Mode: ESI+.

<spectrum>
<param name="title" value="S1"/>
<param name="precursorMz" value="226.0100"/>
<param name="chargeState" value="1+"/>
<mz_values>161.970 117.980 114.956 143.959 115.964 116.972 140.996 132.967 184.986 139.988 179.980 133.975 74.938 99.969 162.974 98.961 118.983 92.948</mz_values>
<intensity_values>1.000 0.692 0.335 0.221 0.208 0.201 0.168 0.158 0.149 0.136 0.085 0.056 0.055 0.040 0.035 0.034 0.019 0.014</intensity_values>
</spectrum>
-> Reads as inorganic or metal-containing ion. It comes off at 5.8 min.

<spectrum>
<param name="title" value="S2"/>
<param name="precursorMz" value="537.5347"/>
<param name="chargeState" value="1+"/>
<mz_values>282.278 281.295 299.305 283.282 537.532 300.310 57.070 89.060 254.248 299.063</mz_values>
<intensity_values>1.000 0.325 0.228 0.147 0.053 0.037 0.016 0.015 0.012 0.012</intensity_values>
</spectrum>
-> [M+H]+ of C34H68N2O2; a weak lead is N-[2-(hexadecanoylamino)ethyl]hexadecanamide, CCCCCCCCCCCCCCCC(=O)NCCNC(=O)CCCCCCCCCCCCCCC or something close to it. Likely class: Fatty Acyls. It comes off at 5.8 min.
Possible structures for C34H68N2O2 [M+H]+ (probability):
N-[2-(hexadecanoylamino)ethyl]hexadecanamide, CCCCCCCCCCCCCCCC(=O)NCCNC(=O)CCCCCCCCCCCCCCC 68%
something else 32%
Assigned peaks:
281.295: C18H37N2+
282.278: C18H36NO+
299.305: C18H39N2O+
537.532: precursor

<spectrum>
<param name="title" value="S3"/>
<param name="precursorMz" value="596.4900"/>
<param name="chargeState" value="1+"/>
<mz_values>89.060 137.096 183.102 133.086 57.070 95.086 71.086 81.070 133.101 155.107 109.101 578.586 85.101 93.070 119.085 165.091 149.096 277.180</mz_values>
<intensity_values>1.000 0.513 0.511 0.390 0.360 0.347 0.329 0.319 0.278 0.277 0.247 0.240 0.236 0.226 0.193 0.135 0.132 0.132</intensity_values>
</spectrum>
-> Best ion formula, uncertain: C35H66NO6+. This scan alone may not settle the call. It comes off at 5.8 min.
Assigned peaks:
57.070: C4H9+
71.086: C5H11+
81.070: C6H9+
85.101: C6H13+
93.070: C7H9+
95.086: C7H11+
109.101: C8H13+
119.085: C9H11+
133.101: C10H13+
137.096: C9H13O+
149.096: C10H13O+
155.107: C9H15O2+
165.091: C10H13O2+
183.102: C10H15O3+
277.180: C17H25O3+

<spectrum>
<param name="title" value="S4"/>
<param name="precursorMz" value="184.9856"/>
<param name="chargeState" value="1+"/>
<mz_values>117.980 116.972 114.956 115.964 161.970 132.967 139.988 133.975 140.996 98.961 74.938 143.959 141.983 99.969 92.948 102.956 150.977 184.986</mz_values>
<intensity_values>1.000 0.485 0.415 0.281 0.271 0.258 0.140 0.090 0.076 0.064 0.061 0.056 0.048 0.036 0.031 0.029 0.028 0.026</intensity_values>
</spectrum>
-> Reads as inorganic or metal-containing ion. It comes off at 5.8 min.

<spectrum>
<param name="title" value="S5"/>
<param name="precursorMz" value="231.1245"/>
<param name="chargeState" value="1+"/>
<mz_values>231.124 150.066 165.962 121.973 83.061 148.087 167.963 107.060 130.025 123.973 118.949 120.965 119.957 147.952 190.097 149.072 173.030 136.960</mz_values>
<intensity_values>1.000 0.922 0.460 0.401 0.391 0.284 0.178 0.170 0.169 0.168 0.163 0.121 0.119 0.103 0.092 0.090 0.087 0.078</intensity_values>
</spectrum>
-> Composition C12H15N4O+; not identified further. This scan alone may not settle the call. It comes off at 5.9 min.

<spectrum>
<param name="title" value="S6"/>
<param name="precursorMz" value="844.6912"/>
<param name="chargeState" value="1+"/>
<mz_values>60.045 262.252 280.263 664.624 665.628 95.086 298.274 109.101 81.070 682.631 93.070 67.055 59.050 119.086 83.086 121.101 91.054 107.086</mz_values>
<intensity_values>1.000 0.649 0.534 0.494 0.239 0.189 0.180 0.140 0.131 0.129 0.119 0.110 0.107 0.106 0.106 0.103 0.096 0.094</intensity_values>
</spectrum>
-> A weak lead: HexCer 42:1;O4, C48H93NO10, [M+H]+. It comes off at 5.9 min.
Assigned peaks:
59.050: C3H7O+
60.045: C2H6NO+
67.055: C5H7+
81.070: C6H9+
83.086: C6H11+
91.054: C7H7+
93.070: C7H9+
95.086: C7H11+
107.086: C8H11+
109.101: C8H13+
119.086: C9H11+
121.101: C9H13+
262.252: C18H32N+
280.263: C18H34NO+
298.274: C18H36NO2+
664.624: C42H82NO4+
682.631: C42H84NO5+

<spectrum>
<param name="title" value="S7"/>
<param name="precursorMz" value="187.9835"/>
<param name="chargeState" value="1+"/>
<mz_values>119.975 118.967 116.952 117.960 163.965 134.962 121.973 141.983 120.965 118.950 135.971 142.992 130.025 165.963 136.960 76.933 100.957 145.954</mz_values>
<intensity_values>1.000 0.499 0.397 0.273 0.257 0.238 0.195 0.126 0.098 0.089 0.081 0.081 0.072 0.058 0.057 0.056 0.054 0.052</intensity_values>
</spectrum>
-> Reads as inorganic or metal-containing ion. It comes off at 6.0 min.

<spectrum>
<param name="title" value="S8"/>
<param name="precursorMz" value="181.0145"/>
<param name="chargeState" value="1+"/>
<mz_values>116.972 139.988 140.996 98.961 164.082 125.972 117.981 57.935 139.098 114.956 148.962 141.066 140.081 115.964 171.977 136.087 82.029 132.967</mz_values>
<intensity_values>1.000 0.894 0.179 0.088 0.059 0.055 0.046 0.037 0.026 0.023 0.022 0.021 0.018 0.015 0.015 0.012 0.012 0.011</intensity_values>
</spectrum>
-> Reads as inorganic or metal-containing ion. It comes off at 6.0 min.

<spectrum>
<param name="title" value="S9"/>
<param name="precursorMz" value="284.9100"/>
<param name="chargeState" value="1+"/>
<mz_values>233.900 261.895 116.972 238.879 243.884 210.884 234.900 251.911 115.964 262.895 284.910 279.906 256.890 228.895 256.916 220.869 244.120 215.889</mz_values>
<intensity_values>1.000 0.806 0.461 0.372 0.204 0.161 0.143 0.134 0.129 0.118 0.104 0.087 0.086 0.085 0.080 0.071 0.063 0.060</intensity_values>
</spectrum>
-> Reads as inorganic or metal-containing ion. It comes off at 6.0 min.

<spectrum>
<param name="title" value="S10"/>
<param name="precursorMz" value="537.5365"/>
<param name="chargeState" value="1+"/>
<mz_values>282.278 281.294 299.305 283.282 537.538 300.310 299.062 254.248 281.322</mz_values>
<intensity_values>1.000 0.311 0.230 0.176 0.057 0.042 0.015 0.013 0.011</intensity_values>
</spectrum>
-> [M+H]+ of C34H68N2O2; a weak lead is N-[2-(hexadecanoylamino)ethyl]hexadecanamide, CCCCCCCCCCCCCCCC(=O)NCCNC(=O)CCCCCCCCCCCCCCC or something close to it. Likely class: Fatty Acyls. It comes off at 6.0 min.
Possible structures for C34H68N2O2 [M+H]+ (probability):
N-[2-(hexadecanoylamino)ethyl]hexadecanamide, CCCCCCCCCCCCCCCC(=O)NCCNC(=O)CCCCCCCCCCCCCCC 68%
something else 32%
Assigned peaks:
281.294: C18H37N2+
282.278: C18H36NO+
299.305: C18H39N2O+
537.538: precursor

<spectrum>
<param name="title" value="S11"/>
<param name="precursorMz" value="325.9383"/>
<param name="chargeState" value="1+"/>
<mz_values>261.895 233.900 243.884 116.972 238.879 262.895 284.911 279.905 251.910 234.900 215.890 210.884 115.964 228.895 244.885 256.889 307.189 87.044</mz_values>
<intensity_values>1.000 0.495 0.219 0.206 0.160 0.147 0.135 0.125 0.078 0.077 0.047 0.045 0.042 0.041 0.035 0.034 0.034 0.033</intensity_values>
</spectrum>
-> Reads as inorganic or metal-containing ion. It comes off at 6.0 min.

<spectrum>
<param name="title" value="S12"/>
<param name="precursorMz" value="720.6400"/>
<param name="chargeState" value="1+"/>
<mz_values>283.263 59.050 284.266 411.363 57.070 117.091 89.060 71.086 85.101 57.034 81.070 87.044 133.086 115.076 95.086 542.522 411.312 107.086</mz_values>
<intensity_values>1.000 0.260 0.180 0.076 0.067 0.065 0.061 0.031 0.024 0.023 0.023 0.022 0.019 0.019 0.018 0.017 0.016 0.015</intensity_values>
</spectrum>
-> [M+NH4]+ of C41H82O8; a weak lead is CCCCCCCCCCCCCCCC(=O)OCCOCCOCCOCCOCCOCCOCCCCCCCCCCCCC or something close to it. It comes off at 6.0 min.
Possible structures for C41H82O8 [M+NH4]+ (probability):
CCCCCCCCCCCCCCCC(=O)OCCOCCOCCOCCOCCOCCOCCCCCCCCCCCCC 53%
something else 47%
Assigned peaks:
57.070: C4H9+
59.050: C3H7O+
117.091: C6H13O2+
283.263: C18H35O2+

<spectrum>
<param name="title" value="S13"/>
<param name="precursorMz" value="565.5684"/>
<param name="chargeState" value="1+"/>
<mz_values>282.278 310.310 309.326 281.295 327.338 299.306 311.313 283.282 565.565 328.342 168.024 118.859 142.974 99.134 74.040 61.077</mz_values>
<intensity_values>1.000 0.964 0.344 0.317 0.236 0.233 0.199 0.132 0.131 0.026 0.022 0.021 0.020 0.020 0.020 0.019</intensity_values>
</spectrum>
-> [M+H]+ of C36H72N2O2; probably N-[2-(hexadecanoylamino)ethyl]octadecanamide, CCCCCCCCCCCCCCCCCC(=O)NCCNC(=O)CCCCCCCCCCCCCCC or a near isomer. Likely class: Fatty Acyls. It comes off at 6.0 min.
Possible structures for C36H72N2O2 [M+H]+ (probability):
N-[2-(hexadecanoylamino)ethyl]octadecanamide, CCCCCCCCCCCCCCCCCC(=O)NCCNC(=O)CCCCCCCCCCCCCCC 73%
something else 27%
Assigned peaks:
281.295: C18H37N2+
282.278: C18H36NO+
299.306: C18H39N2O+
309.326: C20H41N2+
310.310: C20H40NO+
327.338: C20H43N2O+
565.565: precursor

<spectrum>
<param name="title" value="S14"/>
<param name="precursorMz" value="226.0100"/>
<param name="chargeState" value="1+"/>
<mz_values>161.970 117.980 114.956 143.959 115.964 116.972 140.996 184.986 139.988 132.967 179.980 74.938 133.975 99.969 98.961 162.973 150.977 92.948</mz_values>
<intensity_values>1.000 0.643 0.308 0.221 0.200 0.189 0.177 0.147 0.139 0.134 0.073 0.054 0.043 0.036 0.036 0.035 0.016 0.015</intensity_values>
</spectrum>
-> Reads as inorganic or metal-containing ion. It comes off at 6.1 min.

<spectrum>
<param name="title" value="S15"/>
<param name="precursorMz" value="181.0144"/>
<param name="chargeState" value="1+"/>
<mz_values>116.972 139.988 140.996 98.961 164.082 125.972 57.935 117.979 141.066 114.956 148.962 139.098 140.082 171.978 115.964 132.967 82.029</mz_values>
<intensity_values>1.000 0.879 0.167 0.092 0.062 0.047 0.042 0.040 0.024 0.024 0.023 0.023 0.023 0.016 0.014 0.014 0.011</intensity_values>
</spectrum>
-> Reads as inorganic or metal-containing ion. It comes off at 6.2 min.

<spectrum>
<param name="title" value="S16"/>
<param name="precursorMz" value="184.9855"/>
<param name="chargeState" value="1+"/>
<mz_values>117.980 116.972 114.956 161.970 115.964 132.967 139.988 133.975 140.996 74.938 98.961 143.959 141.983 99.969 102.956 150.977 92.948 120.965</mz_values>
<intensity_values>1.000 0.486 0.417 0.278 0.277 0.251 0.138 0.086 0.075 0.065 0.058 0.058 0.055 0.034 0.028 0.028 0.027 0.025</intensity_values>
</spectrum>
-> Reads as inorganic or metal-containing ion. It comes off at 6.2 min.

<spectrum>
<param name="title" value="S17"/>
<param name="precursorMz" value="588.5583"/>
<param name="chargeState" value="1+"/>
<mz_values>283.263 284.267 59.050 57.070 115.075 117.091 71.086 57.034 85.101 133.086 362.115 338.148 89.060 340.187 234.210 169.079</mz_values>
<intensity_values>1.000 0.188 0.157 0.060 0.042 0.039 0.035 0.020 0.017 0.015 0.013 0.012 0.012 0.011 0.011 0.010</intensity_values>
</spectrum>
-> Likely formula C35H70O5 ([M+NH4]+, ion C35H74NO5+). This scan alone may not settle the call. It comes off at 6.2 min.
Possible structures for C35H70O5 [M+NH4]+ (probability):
2-[2-(2-tridecoxyethoxy)ethoxy]ethyl hexadecanoate, CCCCCCCCCCCCCCCC(=O)OCCOCCOCCOCCCCCCCCCCCCC 41%
something else 59%
Assigned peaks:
57.070: C4H9+
59.050: C3H7O+
115.075: C6H11O2+
283.263: C18H35O2+

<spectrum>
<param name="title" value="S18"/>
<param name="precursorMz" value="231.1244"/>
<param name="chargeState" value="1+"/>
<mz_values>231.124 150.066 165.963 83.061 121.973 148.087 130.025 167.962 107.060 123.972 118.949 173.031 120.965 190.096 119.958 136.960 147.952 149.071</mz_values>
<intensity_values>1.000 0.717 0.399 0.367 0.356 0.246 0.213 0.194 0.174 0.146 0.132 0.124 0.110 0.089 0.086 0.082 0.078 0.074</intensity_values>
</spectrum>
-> Composition C12H15N4O+; not identified further. This scan alone may not settle the call. It comes off at 6.2 min.

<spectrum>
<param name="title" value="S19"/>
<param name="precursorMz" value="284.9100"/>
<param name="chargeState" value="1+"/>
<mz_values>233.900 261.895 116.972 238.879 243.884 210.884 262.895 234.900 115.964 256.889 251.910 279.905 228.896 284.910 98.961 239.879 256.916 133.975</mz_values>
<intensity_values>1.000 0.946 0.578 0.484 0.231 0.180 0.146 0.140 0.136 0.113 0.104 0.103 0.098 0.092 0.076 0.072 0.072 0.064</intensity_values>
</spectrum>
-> Reads as inorganic or metal-containing ion. It comes off at 6.3 min.

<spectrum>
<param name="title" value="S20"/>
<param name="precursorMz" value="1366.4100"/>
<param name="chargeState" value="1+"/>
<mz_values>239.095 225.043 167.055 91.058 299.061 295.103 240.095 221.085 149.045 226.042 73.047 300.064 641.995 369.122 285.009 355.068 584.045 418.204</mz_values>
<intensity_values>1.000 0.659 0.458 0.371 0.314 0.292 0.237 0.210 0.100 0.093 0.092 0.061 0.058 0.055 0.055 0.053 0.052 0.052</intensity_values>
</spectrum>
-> Reads as siloxane background ion. It comes off at 6.4 min.

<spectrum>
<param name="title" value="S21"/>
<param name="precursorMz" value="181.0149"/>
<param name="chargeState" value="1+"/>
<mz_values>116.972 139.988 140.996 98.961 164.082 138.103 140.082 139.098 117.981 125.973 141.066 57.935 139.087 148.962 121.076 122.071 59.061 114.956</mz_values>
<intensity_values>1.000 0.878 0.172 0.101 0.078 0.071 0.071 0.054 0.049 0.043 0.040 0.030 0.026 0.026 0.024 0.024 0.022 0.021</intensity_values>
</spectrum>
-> Reads as nickel adduct ion (NiC6H9N3+). It comes off at 6.5 min.

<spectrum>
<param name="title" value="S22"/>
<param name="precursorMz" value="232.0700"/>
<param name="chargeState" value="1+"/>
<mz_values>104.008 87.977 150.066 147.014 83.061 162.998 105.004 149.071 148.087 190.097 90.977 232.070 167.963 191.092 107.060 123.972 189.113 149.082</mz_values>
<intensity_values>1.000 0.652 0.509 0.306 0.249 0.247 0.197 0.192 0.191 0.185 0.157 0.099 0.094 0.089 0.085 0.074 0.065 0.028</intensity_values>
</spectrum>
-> By mass alone: 107.060 C6H7N2+, 83.061 C4H7N2+. No confident formula. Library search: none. It comes off at 6.6 min.

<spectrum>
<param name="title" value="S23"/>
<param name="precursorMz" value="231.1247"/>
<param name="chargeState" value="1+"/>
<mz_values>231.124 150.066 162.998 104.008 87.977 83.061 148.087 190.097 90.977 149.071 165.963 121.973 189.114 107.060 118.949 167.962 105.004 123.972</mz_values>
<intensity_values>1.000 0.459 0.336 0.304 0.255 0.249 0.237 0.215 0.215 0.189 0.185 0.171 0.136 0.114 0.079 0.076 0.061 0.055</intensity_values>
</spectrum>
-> Best ion formula, uncertain: C12H15N4O+. The call may need more than this one scan. It comes off at 6.6 min.

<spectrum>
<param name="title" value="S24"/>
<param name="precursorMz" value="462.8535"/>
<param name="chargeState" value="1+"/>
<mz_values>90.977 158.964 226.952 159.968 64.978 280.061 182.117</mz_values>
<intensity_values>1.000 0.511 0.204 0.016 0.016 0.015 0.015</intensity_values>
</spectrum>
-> Reads as salt cluster ion (C4H8O10Cl2Na6K+). It comes off at 6.7 min.

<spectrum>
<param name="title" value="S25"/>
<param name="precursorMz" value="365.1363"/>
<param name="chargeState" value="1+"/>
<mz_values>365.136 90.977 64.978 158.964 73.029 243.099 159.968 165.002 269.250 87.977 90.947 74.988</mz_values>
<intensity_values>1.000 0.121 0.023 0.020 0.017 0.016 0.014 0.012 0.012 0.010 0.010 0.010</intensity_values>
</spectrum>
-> Best ion formula, uncertain: C20H22NaO5+. This ion alone may not settle the call. It comes off at 6.7 min.

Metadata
Source: Homo sapiens
Instrument: Q Exactive
Study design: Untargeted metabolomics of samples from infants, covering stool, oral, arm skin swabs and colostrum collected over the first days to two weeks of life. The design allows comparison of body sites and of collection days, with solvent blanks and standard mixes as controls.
Sample: extract: ethanol-water (9:1); time: day 0; material: oral cavity swab; method: C18 reverse phase, positive ESI, Q Exactive
